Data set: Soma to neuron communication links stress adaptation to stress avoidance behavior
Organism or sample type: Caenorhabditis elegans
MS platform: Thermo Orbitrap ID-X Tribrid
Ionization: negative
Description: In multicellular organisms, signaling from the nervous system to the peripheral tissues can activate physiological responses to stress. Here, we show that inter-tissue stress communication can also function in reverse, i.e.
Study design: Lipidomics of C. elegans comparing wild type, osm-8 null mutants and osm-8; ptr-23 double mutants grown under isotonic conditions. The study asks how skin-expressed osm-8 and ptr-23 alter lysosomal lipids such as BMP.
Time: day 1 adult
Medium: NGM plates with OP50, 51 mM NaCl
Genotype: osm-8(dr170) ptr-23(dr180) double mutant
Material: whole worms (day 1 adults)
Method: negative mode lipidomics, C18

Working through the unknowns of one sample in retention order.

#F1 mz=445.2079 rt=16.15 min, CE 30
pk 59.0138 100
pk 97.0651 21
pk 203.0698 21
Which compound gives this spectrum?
Tentative composition C21H33O10-. A better scan would help confirm this. The spectrum may be mixed.
Peak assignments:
- m/z 59.0138 C2H3O2-
- m/z 97.0651 C6H9O-

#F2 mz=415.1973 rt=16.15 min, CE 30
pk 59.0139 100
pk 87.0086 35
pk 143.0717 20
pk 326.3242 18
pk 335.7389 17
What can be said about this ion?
Tentative composition C20H31O9-. The spectrum may be mixed.
Peak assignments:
- m/z 59.0139 C2H3O2-
- m/z 87.0086 C3H3O3-
- m/z 143.0717 C7H11O3-

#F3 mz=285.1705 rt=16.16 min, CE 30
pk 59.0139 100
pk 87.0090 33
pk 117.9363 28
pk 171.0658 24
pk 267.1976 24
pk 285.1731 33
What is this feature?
Tentative composition C15H25O5-. The spectrum may be mixed.
Peak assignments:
- m/z 59.0139 C2H3O2-
- m/z 87.0090 C3H3O3-
- m/z 171.0658 C8H11O4-
- m/z 285.1731 C15H25O5- precursor

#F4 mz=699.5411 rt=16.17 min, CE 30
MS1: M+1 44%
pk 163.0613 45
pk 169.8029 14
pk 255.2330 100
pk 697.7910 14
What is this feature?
Tentative composition C40H75O9-. A better scan would help confirm this.
Peak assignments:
- m/z 163.0613 C6H11O5-
- m/z 255.2330 C16H31O2-

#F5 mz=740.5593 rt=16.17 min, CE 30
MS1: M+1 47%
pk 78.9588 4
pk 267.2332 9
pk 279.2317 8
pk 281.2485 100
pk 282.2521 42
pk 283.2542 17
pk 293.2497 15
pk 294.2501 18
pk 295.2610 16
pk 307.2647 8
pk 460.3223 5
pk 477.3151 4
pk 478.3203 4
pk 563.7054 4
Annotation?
Tentative composition C42H79NO7P-.
Peak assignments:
- m/z 267.2332 C17H31O2-
- m/z 281.2485 C18H33O2-
- m/z 307.2647 C20H35O2-

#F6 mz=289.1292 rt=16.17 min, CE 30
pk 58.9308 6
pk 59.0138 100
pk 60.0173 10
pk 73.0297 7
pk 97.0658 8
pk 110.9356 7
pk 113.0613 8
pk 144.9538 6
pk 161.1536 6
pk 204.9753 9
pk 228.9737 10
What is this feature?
Tentative composition C13H21O7-. A better scan would help confirm this. The spectrum may be mixed.
Peak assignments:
- m/z 59.0138 C2H3O2-
- m/z 73.0297 C3H5O2-
- m/z 97.0658 C6H9O-
- m/z 113.0613 C6H9O2-

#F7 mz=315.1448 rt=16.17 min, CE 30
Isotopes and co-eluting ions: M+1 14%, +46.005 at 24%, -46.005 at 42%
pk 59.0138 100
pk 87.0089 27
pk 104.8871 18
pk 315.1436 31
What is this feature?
Composition C15H23O7-; not identified further. A better scan would help confirm this.
Peak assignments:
- m/z 59.0138 C2H3O2-
- m/z 87.0089 C3H3O3-
- m/z 315.1436 C15H23O7- precursor

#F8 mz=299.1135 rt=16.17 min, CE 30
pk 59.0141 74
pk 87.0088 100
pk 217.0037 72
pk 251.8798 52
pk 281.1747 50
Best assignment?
Tentative composition C14H19O7-. The spectrum may be mixed.
Peak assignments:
- m/z 59.0141 C2H3O2-
- m/z 87.0088 C3H3O3-

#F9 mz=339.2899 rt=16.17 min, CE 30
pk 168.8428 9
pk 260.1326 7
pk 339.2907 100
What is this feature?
Tentative composition C21H39O3-. A better scan would help confirm this. The spectrum may be mixed.

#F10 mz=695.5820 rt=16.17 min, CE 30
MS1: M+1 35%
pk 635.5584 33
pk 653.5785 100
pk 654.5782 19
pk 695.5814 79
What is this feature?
Tentative composition C42H79O7-. A better scan would help confirm this.

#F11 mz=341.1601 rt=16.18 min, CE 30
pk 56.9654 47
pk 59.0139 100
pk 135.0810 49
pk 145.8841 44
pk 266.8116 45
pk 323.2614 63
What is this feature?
Tentative composition C17H25O7-. The spectrum may be mixed.

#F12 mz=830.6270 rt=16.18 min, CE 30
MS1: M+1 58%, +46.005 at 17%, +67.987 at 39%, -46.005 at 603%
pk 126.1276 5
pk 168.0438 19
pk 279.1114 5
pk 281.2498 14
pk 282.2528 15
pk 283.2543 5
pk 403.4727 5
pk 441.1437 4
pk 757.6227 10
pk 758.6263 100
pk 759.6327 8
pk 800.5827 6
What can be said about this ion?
Composition C46H89NO9P-; not identified further. A better scan would help confirm this.

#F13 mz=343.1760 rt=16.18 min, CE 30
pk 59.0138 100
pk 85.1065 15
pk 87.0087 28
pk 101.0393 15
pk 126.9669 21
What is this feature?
Tentative composition C17H27O7-. The spectrum may be mixed.
Peak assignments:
- m/z 59.0138 C2H3O2-
- m/z 87.0087 C3H3O3-
- m/z 101.0393 C8H5-

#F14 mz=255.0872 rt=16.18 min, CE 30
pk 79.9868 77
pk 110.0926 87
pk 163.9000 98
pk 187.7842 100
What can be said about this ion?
Tentative composition C12H15O6-. A better scan would help confirm this. The spectrum may be mixed.

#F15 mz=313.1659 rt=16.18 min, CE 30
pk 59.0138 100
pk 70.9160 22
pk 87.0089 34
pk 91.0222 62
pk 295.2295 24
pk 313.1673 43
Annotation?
Composition C16H25O6-; not identified further. A better scan would help confirm this. The spectrum may be mixed.
Peak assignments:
- m/z 59.0138 C2H3O2-
- m/z 87.0089 C3H3O3-
- m/z 313.1673 C16H25O6- precursor
